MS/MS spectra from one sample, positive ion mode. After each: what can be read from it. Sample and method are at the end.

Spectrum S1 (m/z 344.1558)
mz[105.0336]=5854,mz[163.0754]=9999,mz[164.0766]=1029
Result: Tentatively Di(propylene glycol) dibenzoate, CC(COCC(C)OC(=O)c1ccccc1)OC(=O)c1ccccc1 or a related isomer (C20H22O5, [M+H]+). The selected precursor is its M+1 isotope peak. Estimated probability 0.53. Observed at 709 s.

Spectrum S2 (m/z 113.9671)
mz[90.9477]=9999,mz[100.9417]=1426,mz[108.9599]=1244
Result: Reads as inorganic or metal-containing ion. A better scan would help confirm this. Estimated probability 0.69. Observed at 711 s.

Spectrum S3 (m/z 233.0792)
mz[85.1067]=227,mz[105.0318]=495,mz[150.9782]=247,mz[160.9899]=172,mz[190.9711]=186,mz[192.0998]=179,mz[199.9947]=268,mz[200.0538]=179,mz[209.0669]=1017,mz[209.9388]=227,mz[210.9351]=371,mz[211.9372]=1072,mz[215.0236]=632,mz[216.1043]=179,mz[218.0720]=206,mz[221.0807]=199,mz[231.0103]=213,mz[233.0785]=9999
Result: Tentative composition C11H14NaO4+. A better scan would help confirm this. Observed at 711 s.

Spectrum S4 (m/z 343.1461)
mz[105.0353]=2727 "C4H6FO2+",mz[149.0580]=574,mz[163.0761]=9999,mz[164.0784]=1538,mz[300.8928]=420,mz[341.2753]=574
Result: Tentative composition C19H20FN2O3+. Another ion of the same compound would help confirm this. Estimated probability 0.64. Observed at 713 s.

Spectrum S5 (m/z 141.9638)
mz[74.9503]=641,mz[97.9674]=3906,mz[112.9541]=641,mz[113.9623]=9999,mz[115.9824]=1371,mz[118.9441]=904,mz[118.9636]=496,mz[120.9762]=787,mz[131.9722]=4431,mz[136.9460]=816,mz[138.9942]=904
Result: Reads as inorganic or metal-containing ion. Estimated probability 0.80. Observed at 714 s.

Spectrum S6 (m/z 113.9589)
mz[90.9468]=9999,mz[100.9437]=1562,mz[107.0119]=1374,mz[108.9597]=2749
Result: Reads as inorganic or metal-containing ion. Estimated probability 0.80. Observed at 716 s.

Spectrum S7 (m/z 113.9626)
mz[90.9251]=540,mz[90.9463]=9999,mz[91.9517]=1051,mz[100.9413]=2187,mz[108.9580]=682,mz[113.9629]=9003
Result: Probably not a sample metabolite as such: iron adduct ion, FeC2H4NO+. A better scan would help confirm this. Estimated probability 0.88. Observed at 717 s.

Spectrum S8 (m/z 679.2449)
mz[105.0366]=617 "C4H9OS+",mz[161.9054]=441,mz[223.0597]=470,mz[337.1050]=3642,mz[338.0615]=485,mz[338.1044]=896,mz[365.0476]=470,mz[365.1368]=9999,mz[366.1435]=2231,mz[367.1438]=602,mz[514.2319]=558,mz[527.9982]=470,mz[534.2529]=411,mz[620.0944]=455
Result: Tentative composition C35H35N8O5S+. A better scan would help confirm this. Estimated probability 0.72. Observed at 717 s.
Structure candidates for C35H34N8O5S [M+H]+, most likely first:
  [C-]#[N+]C(=Cc1cc2c(s1)-c1ccc(N(C)CCOC(=O)NCc3ccc(COc4nc(N)nc5nc[nH]c45)cc3)cc1C2(C)C)C(=O)OC 13%
  COC(=O)C(C#N)=Cc1cc2c(s1)-c1ccc(N(C)CCOC(=O)NCc3ccc(COc4nc(N)nc5nc[nH]c45)cc3)cc1C2(C)C 6%
  not listed 81%

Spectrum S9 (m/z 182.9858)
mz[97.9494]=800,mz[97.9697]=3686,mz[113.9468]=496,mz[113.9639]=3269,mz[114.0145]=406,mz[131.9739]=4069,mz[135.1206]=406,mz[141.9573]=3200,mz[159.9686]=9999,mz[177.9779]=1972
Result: Reads as inorganic or metal-containing ion. Estimated probability 0.80. Observed at 717 s.

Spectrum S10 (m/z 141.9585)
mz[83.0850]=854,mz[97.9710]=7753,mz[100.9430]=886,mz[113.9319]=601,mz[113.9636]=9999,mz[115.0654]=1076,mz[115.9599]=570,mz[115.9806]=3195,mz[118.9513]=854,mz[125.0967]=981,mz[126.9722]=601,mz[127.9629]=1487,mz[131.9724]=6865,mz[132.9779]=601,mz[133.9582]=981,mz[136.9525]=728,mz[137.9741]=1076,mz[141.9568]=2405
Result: Reads as inorganic or metal-containing ion. Estimated probability 0.80. Observed at 719 s.

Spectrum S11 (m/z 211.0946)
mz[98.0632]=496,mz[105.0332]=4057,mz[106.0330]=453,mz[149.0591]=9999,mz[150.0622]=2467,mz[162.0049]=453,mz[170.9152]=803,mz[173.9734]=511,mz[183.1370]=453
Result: Tentative composition C9H16NaO4+. A better scan would help confirm this. Observed at 720 s.

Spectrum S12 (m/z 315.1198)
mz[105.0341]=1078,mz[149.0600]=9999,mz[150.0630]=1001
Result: Ranked ion formulas (unconfirmed): C13H19N2O7+ (81% of fragment height). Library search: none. Observed at 722 s.

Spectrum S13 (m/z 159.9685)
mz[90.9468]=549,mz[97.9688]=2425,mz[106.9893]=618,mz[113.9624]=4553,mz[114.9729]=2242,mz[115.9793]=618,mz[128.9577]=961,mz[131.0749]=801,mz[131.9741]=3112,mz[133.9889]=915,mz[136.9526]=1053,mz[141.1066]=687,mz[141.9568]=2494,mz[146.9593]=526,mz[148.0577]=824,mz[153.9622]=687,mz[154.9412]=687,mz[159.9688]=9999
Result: Reads as inorganic or metal-containing ion. Estimated probability 0.65. Observed at 724 s.

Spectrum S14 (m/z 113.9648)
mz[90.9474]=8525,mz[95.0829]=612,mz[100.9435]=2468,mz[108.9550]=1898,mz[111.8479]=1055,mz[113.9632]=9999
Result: Probably not a sample metabolite as such: iron adduct ion, FeC2H4NO+. Estimated probability 0.96. Observed at 733 s.

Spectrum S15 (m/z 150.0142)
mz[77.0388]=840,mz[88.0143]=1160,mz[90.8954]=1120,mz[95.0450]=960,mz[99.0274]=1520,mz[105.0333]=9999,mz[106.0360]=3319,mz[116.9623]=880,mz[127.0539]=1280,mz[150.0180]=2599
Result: Small ions: 77.0388 C6H5+. Formula: undetermined. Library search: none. Observed at 752 s.

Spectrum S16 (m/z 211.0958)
mz[105.0322]=2954,mz[149.0588]=9999 "C9H9O2+",mz[150.0631]=2307
Result: [M+H]+ of C11H14O4, probably 2-(2-Hydroxyethoxy)ethyl benzoate, O=C(OCCOCCO)c1ccccc1. Likely class: Benzene and substituted derivatives. A better scan would help confirm this. Estimated probability 0.76. Observed at 756 s.
Structure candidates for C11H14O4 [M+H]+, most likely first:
  2-(2-Hydroxyethoxy)ethyl benzoate, O=C(OCCOCCO)c1ccccc1 76%
  not listed 24%

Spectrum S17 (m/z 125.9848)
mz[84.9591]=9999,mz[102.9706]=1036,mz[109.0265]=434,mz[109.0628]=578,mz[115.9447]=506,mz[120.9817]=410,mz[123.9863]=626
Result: Probably not a sample metabolite as such: calcium adduct ion, CaC3H4NO2+. Estimated probability 0.65. Observed at 757 s.

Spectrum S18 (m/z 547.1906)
mz[232.9041]=419,mz[233.0797]=1572 "C13H13O4+",mz[298.9948]=404,mz[337.1042]=9999 "C24H17S+",mz[338.1046]=2230,mz[400.0815]=479 "C23H14NO6+",mz[469.0491]=569,mz[515.8325]=629,mz[524.9918]=404,mz[526.5195]=539,mz[526.9929]=1437
Result: Tentative composition C30H31N2O6S+. A better scan would help confirm this. Estimated probability 0.74. Observed at 757 s.

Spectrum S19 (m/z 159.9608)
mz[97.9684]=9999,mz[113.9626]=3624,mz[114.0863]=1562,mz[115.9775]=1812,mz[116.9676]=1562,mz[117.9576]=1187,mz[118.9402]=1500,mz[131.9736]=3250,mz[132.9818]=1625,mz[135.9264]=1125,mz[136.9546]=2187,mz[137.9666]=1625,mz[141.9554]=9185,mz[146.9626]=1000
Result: Reads as inorganic or metal-containing ion. Estimated probability 0.65. Observed at 757 s.

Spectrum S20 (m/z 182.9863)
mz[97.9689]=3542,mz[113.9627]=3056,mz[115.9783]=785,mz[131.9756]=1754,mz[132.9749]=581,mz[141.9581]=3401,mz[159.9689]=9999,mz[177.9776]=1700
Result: Reads as inorganic or metal-containing ion. Estimated probability 0.80. Observed at 763 s.

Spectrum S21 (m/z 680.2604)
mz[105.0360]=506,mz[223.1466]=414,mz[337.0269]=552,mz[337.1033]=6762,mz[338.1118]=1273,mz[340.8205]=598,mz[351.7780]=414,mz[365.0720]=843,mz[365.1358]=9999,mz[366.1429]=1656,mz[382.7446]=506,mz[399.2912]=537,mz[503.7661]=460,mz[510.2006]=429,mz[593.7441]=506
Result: Ranked ion formulas (unconfirmed): C38H38N3O9+ (61% of fragment height). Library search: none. Observed at 763 s.

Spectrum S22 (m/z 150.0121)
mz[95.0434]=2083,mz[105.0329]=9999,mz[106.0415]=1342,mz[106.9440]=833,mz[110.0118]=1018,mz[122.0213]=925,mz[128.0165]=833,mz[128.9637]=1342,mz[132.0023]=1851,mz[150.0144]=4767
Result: Precursor loses H2O to 132.0023. Ranked ion formulas (unconfirmed): C6H4N3S+ (26% of fragment height). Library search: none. Observed at 764 s.

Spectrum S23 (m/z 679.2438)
mz[149.0561]=620,mz[176.9640]=668,mz[194.9688]=573,mz[294.9561]=668,mz[306.8270]=787,mz[326.8820]=620,mz[332.8905]=883,mz[337.1072]=9091,mz[338.1069]=2719,mz[365.1360]=9999,mz[366.1383]=4367,mz[367.1260]=620,mz[396.8470]=573,mz[495.8308]=597,mz[571.2947]=597 "C34H35N8O+",mz[626.5069]=811,mz[642.6899]=859,mz[666.6529]=597
Result: Likely formula C35H34N8O5S ([M+H]+, ion C35H35N8O5S+). A better scan would help confirm this. Estimated probability 0.74. Observed at 766 s.
Structure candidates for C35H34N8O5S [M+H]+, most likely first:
  [C-]#[N+]C(=Cc1cc2c(s1)-c1ccc(N(C)CCOC(=O)NCc3ccc(COc4nc(N)nc5nc[nH]c45)cc3)cc1C2(C)C)C(=O)OC 24%
  COC(=O)C(C#N)=Cc1cc2c(s1)-c1ccc(N(C)CCOC(=O)NCc3ccc(COc4nc(N)nc5nc[nH]c45)cc3)cc1C2(C)C 12%
  not listed 64%

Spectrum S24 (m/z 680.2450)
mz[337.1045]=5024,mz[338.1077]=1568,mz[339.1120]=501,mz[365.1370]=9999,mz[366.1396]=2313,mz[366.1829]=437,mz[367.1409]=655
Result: Tentative composition C35H35N8O5S+. The selected precursor is its M+1 isotope peak. Estimated probability 0.57. Observed at 767 s.

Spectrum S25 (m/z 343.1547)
mz[105.0333]=2463 "C7H5O+",mz[163.0471]=408,mz[163.0752]=9999 "C10H11O2+",mz[164.0793]=1006
Result: [M+H]+ of C20H22O5; best candidate, uncertain: Di(propylene glycol) dibenzoate, CC(COCC(C)OC(=O)c1ccccc1)OC(=O)c1ccccc1. A better scan would help confirm this. Estimated probability 0.58. Observed at 776 s.
Structure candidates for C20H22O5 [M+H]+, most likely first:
  Di(propylene glycol) dibenzoate, CC(COCC(C)OC(=O)c1ccccc1)OC(=O)c1ccccc1 58%
  2-(2-benzoyloxypropoxy)propyl benzoate, CC(COC(=O)c1ccccc1)OCC(C)OC(=O)c1ccccc1 7%
  3-(3-benzoyloxypropoxy)propyl benzoate, O=C(OCCCOCCCOC(=O)c1ccccc1)c1ccccc1 6%
  2-(1-benzoyloxypropan-2-yloxy)propyl benzoate, CC(COC(=O)c1ccccc1)OC(C)COC(=O)c1ccccc1 6%
  not listed 23%

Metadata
Sample origin: Homo sapiens
MS platform: maXis
Preparation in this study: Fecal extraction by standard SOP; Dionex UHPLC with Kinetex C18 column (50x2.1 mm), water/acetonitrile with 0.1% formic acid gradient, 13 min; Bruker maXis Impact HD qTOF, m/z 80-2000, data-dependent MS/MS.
Material: feces
Data set: Danone fermentation study
Tags: fecal, fermentation, fermented foods
Repository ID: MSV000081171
